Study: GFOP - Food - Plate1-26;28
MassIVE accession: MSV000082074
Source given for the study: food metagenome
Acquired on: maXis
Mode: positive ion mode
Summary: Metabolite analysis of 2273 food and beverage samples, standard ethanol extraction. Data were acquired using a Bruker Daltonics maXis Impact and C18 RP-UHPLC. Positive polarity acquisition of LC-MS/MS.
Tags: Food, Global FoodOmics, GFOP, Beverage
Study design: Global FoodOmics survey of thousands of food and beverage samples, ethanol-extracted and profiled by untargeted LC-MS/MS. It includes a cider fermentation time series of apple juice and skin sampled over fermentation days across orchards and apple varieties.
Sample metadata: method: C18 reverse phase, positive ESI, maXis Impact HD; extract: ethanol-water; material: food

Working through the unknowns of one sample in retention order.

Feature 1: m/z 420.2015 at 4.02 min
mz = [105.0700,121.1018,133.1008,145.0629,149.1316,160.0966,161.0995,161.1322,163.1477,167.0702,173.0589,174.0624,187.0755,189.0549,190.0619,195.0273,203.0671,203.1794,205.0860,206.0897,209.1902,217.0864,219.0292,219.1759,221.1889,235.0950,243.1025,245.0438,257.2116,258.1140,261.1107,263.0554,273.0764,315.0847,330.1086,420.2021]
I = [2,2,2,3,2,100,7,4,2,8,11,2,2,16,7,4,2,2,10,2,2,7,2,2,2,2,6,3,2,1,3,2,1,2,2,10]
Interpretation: Ion formula probably C22H30NO7+.
Assigned peaks: 160.0966: C7H14NO3+; 167.0702: C9H11O3+; 173.0589: C11H9O2+; 189.0549: C11H9O3+; 205.0860: C12H13O3+; 217.0864: C13H13O3+; 420.2021: C22H30NO7+ (precursor)

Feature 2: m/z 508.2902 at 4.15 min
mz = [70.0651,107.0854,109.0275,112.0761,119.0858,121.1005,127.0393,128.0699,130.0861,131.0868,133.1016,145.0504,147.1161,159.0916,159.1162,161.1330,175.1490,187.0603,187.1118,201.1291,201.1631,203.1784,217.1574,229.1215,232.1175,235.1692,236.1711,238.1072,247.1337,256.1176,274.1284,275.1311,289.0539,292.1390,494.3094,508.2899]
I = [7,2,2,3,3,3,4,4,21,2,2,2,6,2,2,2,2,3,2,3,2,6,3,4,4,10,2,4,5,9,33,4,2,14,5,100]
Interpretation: Ranked ion formulas (unconfirmed): C27H42NO8+, score 0.80. Under C27H42NO8+: peaks explained: 292.1390 C12H22NO7+, 274.1284 C12H20NO6+, 256.1176 C12H18NO5+, 238.1072 C12H16NO4+, 235.1692 C15H23O2+, 232.1175 C10H18NO5+, 229.1215 C15H17O2+, 217.1574 C15H21O+, 203.1784 C15H23+, 201.1631 C15H21+, 187.1118 C13H15O+, 187.0603 C8H11O5+, 161.1330 C12H17+, 159.1162 C12H15+, 147.1161 C11H15+, 133.1016 C10H13+, 127.0393 C6H7O3+, 121.1005 C9H13+, 119.0858 C9H11+, 109.0275 C6H5O2+, 107.0854 C8H11+. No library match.

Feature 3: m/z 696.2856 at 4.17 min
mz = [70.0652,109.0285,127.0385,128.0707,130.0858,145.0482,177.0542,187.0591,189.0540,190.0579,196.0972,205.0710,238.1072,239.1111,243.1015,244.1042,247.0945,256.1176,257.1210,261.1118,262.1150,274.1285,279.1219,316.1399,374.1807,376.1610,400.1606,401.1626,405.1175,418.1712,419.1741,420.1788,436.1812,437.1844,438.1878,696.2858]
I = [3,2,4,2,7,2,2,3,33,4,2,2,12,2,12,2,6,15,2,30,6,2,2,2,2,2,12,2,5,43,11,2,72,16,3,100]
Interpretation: Likely formula C33H45NO15 ([M+H]+, ion C33H46NO15+).
Assigned peaks: 70.0652: C4H8N+; 127.0385: C6H7O3+; 130.0858: C6H12NO2+; 189.0540: C11H9O3+; 238.1072: C12H16NO4+; 243.1015: C15H15O3+; 256.1176: C12H18NO5+; 261.1118: C15H17O4+; 400.1606: C18H26NO9+; 405.1175: C20H21O9+; 418.1712: C18H28NO10+; 436.1812: C18H30NO11+; 696.2858: C33H46NO15+ (precursor)

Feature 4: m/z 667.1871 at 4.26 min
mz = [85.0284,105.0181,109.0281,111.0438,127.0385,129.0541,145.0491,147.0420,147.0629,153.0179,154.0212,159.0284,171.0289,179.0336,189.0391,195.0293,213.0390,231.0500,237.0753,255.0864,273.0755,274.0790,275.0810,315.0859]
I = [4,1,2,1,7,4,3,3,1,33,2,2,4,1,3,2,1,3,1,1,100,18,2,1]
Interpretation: Likely 6''-O-Malonylnaringin, CC1OC(OC2C(Oc3cc(O)c4c(c3)OC(c3ccc(O)cc3)CC4=O)OC(COC(=O)CC(=O)O)C(O)C2O)C(O)C(O)C1O or a close isomer (C30H34O17, [M+H]+). Class: Flavonoids.
Assigned peaks: 127.0385: C6H7O3+; 153.0179: C7H5O4+; 171.0289: C7H7O5+; 273.0755: C15H13O5+
Possible structures for C30H34O17 [M+H]+ (probability): 72% 6''-O-Malonylnaringin, CC1OC(OC2C(Oc3cc(O)c4c(c3)OC(c3ccc(O)cc3)CC4=O)OC(COC(=O)CC(=O)O)C(O)C2O)C(O)C(O)C1O; 28% not listed

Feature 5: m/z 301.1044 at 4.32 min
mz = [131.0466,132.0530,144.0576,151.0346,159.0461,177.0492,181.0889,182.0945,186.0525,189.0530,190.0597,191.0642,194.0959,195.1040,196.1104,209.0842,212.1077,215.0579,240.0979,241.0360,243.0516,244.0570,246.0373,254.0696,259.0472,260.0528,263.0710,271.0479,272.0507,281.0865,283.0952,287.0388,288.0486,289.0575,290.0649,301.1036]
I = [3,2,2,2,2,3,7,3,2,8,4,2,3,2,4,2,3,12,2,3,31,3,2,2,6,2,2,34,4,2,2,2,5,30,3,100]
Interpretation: The ion is C15H18NaO5+. This ion alone may not settle the call. Some main peaks are unassigned, so the spectrum may be mixed.

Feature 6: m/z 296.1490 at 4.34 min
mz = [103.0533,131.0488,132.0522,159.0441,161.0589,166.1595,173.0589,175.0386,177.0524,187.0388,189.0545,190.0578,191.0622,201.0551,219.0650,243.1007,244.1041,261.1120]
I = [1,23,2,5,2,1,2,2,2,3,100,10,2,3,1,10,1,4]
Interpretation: Likely formula C15H18O5 ([M+NH4]+, ion C15H22NO5+). Some main peaks are unassigned, so the spectrum may be mixed.

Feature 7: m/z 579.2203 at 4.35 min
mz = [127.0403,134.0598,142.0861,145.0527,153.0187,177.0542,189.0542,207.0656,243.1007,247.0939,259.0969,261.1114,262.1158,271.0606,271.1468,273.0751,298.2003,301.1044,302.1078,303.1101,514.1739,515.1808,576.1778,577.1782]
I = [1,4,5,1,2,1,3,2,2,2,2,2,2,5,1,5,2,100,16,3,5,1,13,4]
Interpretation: Ion formula probably C30H36NaO10+.
Assigned peaks: 271.0606: C15H11O5+; 273.0751: C15H13O5+; 301.1044: C15H18NaO5+

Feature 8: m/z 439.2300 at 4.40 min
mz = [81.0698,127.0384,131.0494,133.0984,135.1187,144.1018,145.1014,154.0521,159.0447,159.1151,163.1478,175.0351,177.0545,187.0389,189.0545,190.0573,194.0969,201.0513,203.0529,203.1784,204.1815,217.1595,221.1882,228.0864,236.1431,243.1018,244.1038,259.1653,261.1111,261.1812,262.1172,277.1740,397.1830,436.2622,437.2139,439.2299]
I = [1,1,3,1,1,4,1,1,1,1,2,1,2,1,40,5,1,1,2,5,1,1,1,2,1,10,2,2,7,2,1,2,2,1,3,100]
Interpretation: Fragments with one fitting formula: 163.1478 C12H19+, 144.1018 C7H14NO2+. Formula: undetermined. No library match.

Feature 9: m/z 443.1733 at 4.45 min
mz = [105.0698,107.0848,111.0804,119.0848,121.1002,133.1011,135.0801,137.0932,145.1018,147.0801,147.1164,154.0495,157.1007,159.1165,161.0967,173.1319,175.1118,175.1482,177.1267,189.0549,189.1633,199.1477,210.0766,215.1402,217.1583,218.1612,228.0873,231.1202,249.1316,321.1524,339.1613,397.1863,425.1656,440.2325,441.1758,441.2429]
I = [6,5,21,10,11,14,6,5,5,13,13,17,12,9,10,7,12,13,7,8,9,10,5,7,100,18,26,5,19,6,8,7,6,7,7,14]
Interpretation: Ranked ion formulas (unconfirmed): C23H28N2O5P+, score 0.76; C24H28ClN2O4+, score 0.10. The first would be C23H27N2O5P as [M+H]+. Under C23H28N2O5P+: assigned ions: 217.1583 C15H21O+, 199.1477 C15H19+, 189.1633 C14H21+, 177.1267 C12H17O+, 175.1482 C13H19+, 175.1118 C12H15O+, 173.1319 C13H17+, 161.0967 C11H13O+, 159.1165 C12H15+, 157.1007 C12H13+, 147.1164 C11H15+, 147.0801 C10H11O+, 145.1018 C11H13+, 135.0801 C9H11O+, 133.1011 C10H13+, 121.1002 C9H13+, 119.0848 C9H11+, 111.0804 C7H11O+, 107.0848 C8H11+, 105.0698 C8H9+. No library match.

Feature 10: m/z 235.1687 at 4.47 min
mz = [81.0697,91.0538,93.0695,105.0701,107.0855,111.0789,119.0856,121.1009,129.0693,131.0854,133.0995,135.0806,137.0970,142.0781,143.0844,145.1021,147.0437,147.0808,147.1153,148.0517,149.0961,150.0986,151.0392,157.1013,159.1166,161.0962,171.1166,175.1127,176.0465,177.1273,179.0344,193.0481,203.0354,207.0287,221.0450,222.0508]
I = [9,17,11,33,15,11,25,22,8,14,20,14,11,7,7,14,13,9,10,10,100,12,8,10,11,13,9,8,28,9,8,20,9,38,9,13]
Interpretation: Likely formula C15H22O2 ([M+H]+, ion C15H23O2+).
Assigned peaks: 81.0697: C6H9+; 91.0538: C7H7+; 93.0695: C7H9+; 105.0701: C8H9+; 107.0855: C8H11+; 119.0856: C9H11+; 121.1009: C9H13+; 129.0693: C10H9+; 131.0854: C10H11+; 135.0806: C9H11O+; 147.0808: C10H11O+ (loss of C5H12O); 149.0961: C10H13O+ (loss of C5H10O); 157.1013: C12H13+ (loss of C3H10O2); 159.1166: C12H15+ (loss of C3H8O2); 161.0962: C11H13O+ (loss of C4H10O); 171.1166: C13H15+ (loss of C2H8O2); 177.1273: C12H17O+ (loss of C3H6O)

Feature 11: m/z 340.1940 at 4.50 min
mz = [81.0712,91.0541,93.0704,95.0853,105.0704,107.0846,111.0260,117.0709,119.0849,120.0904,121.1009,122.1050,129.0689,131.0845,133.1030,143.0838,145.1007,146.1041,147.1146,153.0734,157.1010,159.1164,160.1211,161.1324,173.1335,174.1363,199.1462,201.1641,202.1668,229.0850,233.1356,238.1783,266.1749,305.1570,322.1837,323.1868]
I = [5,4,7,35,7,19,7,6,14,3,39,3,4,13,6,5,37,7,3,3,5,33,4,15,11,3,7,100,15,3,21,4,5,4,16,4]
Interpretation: Likely formula C18H29NO3S ([M+H]+, ion C18H30NO3S+).
Assigned peaks: 93.0704: C7H9+; 95.0853: C7H11+; 105.0704: C8H9+; 107.0846: C8H11+; 111.0260: C6H7S+; 119.0849: C9H11+; 121.1009: C9H13+; 131.0845: C10H11+; 145.1007: C11H13+; 157.1010: C12H13+; 159.1164: C12H15+; 161.1324: C12H17+; 201.1641: C15H21+; 233.1356: C15H21S+; 266.1749: C15H24NO3+ (loss of C3H6S); 305.1570: C18H25O2S+ (loss of H2O + NH3); 322.1837: C18H28NO2S+ (loss of H2O)

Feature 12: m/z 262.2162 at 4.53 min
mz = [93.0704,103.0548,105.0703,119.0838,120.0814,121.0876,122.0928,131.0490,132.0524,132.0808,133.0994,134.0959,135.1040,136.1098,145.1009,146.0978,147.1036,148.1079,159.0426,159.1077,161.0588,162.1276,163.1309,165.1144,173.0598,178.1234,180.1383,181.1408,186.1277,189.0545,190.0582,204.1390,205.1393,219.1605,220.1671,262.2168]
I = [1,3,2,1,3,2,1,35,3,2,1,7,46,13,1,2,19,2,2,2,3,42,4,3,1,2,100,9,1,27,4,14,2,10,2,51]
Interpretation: Likely formula C17H27NO ([M+H]+, ion C17H28NO+).
Assigned peaks: 131.0490: C9H7O+; 134.0959: C9H12N+; 135.1040: C9H13N+•; 147.1036: C10H13N+•; 162.1276: C11H16N+; 180.1383: C11H18NO+ (loss of C6H10); 219.1605: C14H21NO+•; 262.2168: C17H28NO+ (precursor)

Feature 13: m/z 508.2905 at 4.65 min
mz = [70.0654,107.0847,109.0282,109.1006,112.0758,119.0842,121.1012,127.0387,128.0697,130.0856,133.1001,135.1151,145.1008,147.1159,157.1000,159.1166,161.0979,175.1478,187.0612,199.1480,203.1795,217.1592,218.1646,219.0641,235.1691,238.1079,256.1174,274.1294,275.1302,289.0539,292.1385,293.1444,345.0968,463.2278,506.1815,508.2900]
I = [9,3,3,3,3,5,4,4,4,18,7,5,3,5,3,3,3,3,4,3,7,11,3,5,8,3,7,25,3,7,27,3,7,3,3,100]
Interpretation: Fragments with one fitting formula: 159.1166 C12H15+, 145.1008 C11H13+, 127.0387 C6H7O3+, 121.1012 C9H13+, 112.0758 C6H10NO+, 109.1006 C8H13+, 109.0282 C6H5O2+, 107.0847 C8H11+, 70.0654 C4H8N+. Formula: undetermined. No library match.

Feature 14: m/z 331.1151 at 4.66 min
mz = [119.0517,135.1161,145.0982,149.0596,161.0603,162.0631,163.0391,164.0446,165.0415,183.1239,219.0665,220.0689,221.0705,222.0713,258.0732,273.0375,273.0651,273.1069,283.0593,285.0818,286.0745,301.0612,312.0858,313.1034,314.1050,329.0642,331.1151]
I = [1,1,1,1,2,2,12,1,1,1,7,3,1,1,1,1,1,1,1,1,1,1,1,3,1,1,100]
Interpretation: Ion formula probably C16H20NaO6+.
Assigned peaks: 135.1161: C10H15+; 149.0596: C9H9O2+; 161.0603: C10H9O2+; 163.0391: C9H7O3+; 273.0375: C12H10NaO6+ (loss of C4H10); 313.1034: C16H18NaO5+ (loss of H2O); 331.1151: C16H20NaO6+ (precursor)

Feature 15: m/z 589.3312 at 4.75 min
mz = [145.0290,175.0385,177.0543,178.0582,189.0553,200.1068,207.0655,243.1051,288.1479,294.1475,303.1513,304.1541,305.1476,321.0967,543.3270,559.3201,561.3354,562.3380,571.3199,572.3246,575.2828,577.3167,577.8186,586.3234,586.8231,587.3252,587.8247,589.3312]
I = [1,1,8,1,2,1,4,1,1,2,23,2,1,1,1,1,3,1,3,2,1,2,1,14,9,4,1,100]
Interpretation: Ion formula probably C27H46N6NaO7+.
Assigned peaks: 177.0543: C10H9O3+; 189.0553: C11H9O3+; 200.1068: C13H14NO+; 294.1475: C19H20NO2+; 303.1513: C11H24N2NaO6+; 559.3201: C26H44N6NaO6+ (loss of CH2O); 561.3354: C26H46N6NaO6+ (loss of CO); 571.3199: C27H44N6NaO6+ (loss of H2O)

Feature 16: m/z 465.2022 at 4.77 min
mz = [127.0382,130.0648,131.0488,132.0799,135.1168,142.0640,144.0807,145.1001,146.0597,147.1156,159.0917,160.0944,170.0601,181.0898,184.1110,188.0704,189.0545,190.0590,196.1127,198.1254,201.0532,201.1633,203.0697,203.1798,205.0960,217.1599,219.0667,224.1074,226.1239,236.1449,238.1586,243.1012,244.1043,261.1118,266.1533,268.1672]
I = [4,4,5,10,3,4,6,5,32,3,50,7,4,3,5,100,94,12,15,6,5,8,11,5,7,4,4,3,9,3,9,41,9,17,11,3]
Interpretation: Ion formula probably C26H29N2O6+.
Assigned peaks: 131.0488: C9H7O+; 132.0799: C9H10N+; 144.0807: C10H10N+; 145.1001: C11H13+; 146.0597: C9H8NO+; 159.0917: C10H11N2+; 184.1110: C13H14N+; 188.0704: C11H10NO2+; 189.0545: C11H9O3+; 196.1127: C14H14N+; 201.1633: C15H21+; 203.0697: C12H11O3+; 203.1798: C15H23+; 205.0960: C11H13N2O2+; 238.1586: C17H20N+; 243.1012: C15H15O3+; 261.1118: C15H17O4+; 266.1533: C18H20NO+
